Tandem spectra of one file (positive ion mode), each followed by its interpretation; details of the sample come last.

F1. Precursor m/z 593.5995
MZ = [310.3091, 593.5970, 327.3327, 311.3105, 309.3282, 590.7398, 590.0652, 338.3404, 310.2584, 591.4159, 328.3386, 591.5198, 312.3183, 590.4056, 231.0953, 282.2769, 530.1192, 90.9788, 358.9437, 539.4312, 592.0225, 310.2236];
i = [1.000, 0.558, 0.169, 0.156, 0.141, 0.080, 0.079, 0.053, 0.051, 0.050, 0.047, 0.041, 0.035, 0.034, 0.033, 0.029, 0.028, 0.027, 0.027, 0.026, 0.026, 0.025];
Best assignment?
[M+H]+ of C38H76N2O2; a weak lead is CCCCCCCCCCCCCCCCCC(=O)NCCNC(=O)CCCCCCCCCCCCCCCCC or something close to it. A better scan would help confirm this. Estimated probability 0.64. Eluted at 656 s.
Candidates for C38H76N2O2 [M+H]+, with the chance of each: CCCCCCCCCCCCCCCCCC(=O)NCCNC(=O)CCCCCCCCCCCCCCCCC: 0.64; CC(C)CCCCCCCCCCCCCCC(=O)NCCNC(=O)CCCCCCCCCCCCCCC(C)C: 0.03; none of these: 0.33

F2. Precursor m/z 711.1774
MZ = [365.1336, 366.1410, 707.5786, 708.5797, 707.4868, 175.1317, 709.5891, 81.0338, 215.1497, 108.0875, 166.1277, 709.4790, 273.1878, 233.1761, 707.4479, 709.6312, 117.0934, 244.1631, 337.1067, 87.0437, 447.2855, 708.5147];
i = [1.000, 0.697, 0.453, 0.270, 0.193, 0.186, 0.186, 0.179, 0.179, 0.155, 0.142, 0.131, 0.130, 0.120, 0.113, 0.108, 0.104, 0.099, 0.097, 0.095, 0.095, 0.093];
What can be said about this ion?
Fragments with one fitting formula: 87.0437 C4H7O2+, 81.0338 C5H5O+. Eluted at 654 s.

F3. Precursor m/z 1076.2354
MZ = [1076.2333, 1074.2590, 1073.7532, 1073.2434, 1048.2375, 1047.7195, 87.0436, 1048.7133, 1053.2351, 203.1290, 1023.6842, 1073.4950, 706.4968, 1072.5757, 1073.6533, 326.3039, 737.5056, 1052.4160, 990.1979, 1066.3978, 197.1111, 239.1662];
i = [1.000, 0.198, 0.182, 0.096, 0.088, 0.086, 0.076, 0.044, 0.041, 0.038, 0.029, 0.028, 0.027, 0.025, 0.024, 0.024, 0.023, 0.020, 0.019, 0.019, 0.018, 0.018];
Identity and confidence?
Losses from the precursor: CO to 1048.2375. Fragments with one fitting formula: 87.0436 C4H7O2+. Eluted at 643 s.

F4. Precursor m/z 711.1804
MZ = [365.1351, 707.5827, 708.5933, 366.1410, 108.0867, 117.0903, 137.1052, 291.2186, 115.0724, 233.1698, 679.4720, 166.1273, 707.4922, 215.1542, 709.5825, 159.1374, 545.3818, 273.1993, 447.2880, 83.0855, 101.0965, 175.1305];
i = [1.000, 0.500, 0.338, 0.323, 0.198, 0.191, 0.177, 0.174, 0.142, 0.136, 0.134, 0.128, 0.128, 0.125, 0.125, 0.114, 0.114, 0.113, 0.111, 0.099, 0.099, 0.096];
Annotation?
Fragments with one fitting formula: 101.0965 C6H13O+, 83.0855 C6H11+. Eluted at 657 s.

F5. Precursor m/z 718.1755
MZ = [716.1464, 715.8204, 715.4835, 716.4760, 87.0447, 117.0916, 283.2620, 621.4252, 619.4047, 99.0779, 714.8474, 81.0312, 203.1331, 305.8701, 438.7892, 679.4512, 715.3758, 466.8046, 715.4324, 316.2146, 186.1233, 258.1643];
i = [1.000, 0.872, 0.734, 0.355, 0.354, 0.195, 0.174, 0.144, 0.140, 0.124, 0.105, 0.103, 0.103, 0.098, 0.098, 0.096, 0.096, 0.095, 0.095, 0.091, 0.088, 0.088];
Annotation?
Fragments with one fitting formula: 117.0916 C6H13O2+, 87.0447 C4H7O2+. Eluted at 644 s.

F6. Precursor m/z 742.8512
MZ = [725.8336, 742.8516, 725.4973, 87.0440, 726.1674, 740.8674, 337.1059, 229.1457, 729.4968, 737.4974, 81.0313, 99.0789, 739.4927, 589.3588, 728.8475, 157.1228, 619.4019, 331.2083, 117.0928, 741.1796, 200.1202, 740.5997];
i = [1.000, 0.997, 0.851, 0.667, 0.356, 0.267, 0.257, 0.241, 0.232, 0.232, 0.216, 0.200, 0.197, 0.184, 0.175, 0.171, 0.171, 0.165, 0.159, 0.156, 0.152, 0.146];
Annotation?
Fragments with one fitting formula: 157.1228 C9H17O2+, 87.0440 C4H7O2+. Eluted at 659 s.

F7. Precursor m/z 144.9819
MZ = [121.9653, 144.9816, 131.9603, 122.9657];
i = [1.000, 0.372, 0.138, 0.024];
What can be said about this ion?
Likely inorganic or metal-containing ion. Estimated probability 0.80. Eluted at 661 s.

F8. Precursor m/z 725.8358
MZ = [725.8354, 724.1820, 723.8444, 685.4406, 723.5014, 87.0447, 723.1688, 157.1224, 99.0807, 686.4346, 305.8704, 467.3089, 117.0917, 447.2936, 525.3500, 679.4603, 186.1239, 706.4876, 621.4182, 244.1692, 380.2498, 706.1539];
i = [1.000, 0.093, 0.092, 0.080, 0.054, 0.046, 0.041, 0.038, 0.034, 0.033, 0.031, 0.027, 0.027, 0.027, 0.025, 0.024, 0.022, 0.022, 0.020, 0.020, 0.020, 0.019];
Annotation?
Fragments with one fitting formula: 157.1224 C9H17O2+, 117.0917 C6H13O2+, 99.0807 C6H11O+, 87.0447 C4H7O2+. Eluted at 649 s.

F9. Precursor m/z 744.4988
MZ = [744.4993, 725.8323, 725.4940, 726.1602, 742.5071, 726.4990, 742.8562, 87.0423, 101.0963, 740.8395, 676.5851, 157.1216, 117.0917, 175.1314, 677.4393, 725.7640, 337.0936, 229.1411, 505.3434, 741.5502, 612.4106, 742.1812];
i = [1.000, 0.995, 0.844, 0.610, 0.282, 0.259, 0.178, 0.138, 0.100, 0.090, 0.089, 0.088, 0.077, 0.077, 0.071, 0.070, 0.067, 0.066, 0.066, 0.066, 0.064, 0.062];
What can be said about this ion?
Fragments with one fitting formula: 117.0917 C6H13O2+, 101.0963 C6H13O+. Eluted at 655 s.

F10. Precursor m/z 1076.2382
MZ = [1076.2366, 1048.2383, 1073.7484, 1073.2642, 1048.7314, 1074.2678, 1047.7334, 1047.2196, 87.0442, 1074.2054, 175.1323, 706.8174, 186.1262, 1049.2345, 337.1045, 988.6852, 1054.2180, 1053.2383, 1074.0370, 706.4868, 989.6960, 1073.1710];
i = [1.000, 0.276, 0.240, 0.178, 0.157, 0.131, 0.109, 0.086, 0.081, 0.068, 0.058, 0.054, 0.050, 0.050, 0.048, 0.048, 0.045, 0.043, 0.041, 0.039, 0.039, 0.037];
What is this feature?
Losses from the precursor: CO to 1048.2383. Fragments with one fitting formula: 87.0442 C4H7O2+. Eluted at 641 s.

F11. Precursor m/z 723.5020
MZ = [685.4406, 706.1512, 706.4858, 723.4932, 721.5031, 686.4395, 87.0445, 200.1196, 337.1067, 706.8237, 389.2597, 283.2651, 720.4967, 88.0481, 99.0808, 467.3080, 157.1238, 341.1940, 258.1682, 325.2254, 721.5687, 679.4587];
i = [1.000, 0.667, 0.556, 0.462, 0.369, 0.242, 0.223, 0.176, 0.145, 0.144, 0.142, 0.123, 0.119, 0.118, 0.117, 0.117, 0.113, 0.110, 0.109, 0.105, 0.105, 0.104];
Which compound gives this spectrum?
Fragments with one fitting formula: 99.0808 C6H11O+, 87.0445 C4H7O2+. Eluted at 641 s.

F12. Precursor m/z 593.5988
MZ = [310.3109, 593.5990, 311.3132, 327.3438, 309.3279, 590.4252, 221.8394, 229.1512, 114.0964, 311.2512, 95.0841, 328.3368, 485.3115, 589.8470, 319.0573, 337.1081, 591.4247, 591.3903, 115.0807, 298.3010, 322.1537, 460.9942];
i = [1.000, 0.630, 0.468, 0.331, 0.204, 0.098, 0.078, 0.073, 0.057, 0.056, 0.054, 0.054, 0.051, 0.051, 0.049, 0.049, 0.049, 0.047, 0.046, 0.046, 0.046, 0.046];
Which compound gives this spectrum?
[M+H]+ of C38H76N2O2; a weak lead is CCCCCCCCCCCCCCCCCC(=O)NCCNC(=O)CCCCCCCCCCCCCCCCC or something close to it. Eluted at 652 s.

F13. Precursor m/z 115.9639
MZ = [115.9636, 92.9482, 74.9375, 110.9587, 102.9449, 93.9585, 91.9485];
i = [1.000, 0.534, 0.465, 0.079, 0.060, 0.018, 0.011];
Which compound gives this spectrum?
Likely inorganic or metal-containing ion. Estimated probability 0.80. Eluted at 665 s.

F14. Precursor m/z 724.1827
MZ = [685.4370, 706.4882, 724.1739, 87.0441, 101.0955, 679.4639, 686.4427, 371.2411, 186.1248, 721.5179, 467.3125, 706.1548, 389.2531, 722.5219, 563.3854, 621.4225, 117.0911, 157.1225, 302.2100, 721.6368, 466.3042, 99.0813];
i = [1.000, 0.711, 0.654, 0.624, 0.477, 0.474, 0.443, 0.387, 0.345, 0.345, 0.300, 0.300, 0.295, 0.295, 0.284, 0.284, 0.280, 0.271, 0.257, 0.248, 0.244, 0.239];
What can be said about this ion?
Fragments with one fitting formula: 157.1225 C9H17O2+, 117.0911 C6H13O2+, 87.0441 C4H7O2+. Eluted at 646 s.

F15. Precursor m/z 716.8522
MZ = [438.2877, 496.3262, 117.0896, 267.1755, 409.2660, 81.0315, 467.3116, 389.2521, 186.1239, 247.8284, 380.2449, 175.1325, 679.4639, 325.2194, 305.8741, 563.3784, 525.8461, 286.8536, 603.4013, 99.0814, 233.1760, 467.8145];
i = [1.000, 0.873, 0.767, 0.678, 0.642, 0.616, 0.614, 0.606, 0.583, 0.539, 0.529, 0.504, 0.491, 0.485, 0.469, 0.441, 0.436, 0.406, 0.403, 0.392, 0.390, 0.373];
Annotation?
Unknown. Eluted at 654 s.

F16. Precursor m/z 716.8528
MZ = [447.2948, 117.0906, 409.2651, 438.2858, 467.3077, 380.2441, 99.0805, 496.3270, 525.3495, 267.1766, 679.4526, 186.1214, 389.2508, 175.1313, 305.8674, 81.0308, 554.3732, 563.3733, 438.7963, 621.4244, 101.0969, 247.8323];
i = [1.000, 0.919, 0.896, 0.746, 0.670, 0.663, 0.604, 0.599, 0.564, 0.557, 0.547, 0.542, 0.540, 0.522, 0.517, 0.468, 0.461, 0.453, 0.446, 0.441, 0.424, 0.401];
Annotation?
Fragments with one fitting formula: 101.0969 C6H13O+, 99.0805 C6H11O+. Eluted at 655 s.

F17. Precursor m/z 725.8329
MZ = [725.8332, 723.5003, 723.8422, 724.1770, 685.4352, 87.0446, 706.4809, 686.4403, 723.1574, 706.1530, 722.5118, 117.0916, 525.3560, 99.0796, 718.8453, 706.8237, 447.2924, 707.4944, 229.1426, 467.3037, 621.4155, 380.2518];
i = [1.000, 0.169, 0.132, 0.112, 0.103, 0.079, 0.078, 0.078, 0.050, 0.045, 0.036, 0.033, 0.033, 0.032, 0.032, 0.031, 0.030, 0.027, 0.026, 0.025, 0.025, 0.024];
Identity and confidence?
Fragments with one fitting formula: 117.0916 C6H13O2+, 87.0446 C4H7O2+. Eluted at 646 s.

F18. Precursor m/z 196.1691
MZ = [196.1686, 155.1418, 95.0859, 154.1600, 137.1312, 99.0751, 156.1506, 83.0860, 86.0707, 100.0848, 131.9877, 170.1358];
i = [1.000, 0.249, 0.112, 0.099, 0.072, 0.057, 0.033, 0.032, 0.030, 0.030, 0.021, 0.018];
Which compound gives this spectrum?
The ion is C12H22NO+. A better scan would help confirm this. Eluted at 661 s.

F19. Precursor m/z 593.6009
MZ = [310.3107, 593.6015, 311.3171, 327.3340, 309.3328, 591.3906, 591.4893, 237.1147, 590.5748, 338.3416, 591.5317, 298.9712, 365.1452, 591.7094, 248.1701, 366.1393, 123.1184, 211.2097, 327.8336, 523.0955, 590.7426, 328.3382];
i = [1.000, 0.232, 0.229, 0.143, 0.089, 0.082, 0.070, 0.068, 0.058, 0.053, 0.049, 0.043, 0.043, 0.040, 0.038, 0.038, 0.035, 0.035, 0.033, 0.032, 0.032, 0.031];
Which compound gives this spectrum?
[M+H]+ of C38H76N2O2; a weak lead is CCCCCCCCCCCCCCCCCC(=O)NCCNC(=O)CCCCCCCCCCCCCCCCC or something close to it. A better scan would help confirm this. Estimated probability 0.64. Eluted at 652 s.
Candidates for C38H76N2O2 [M+H]+, with the chance of each: CCCCCCCCCCCCCCCCCC(=O)NCCNC(=O)CCCCCCCCCCCCCCCCC: 0.64; CC(C)CCCCCCCCCCCCCCC(=O)NCCNC(=O)CCCCCCCCCCCCCCC(C)C: 0.03; none of these: 0.33

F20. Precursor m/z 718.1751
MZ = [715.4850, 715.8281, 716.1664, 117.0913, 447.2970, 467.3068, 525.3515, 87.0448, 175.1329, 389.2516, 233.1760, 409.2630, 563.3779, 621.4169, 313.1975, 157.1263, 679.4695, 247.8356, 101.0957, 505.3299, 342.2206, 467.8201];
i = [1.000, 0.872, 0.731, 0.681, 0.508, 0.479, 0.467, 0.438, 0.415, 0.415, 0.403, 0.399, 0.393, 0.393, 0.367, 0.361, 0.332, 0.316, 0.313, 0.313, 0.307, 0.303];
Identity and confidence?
Fragments with one fitting formula: 117.0913 C6H13O2+, 87.0448 C4H7O2+. Eluted at 649 s.

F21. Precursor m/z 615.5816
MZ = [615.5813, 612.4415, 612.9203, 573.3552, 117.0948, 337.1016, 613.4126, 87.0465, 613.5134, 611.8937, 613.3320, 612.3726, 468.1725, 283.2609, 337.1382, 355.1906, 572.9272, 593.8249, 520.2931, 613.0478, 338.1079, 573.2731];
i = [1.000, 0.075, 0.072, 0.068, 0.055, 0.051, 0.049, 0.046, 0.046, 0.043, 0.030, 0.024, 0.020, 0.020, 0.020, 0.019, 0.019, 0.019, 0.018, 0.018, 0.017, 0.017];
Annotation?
Tentative composition C38H76N2NaO2+. Another ion of the same compound would help confirm this. Eluted at 650 s.

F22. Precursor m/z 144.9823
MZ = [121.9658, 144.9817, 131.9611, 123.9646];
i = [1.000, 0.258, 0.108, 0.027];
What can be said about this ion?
Likely inorganic or metal-containing ion. Estimated probability 0.80. Eluted at 662 s.

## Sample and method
Organism or sample type: Homo sapiens
MS platform: maXis
Material: feces
Data set: Danone fermentation study
Keywords: fecal, fermentation, fermented foods
Repository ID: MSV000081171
